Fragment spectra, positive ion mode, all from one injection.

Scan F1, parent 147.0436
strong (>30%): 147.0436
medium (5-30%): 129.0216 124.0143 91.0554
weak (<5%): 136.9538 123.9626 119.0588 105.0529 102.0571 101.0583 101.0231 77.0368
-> Best ion formula, uncertain: C9H7O2+. This scan alone may not settle the call. RT 0.5 min.

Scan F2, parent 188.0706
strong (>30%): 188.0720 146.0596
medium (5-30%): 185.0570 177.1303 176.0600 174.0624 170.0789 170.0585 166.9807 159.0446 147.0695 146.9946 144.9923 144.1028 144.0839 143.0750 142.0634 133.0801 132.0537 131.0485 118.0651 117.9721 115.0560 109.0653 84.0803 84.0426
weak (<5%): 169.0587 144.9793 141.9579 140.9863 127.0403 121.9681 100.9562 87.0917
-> Composition C11H10NO2+; not identified further. RT 0.5 min.

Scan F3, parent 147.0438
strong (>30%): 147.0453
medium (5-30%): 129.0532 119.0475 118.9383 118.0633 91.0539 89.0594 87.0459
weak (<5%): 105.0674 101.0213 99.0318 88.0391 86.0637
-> Composition C9H7O2+; not identified further. This scan alone may not settle the call. RT 0.5 min.

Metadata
Sample origin: Citrus sinensis
Mass spectrometer: maXis 4G
Preparation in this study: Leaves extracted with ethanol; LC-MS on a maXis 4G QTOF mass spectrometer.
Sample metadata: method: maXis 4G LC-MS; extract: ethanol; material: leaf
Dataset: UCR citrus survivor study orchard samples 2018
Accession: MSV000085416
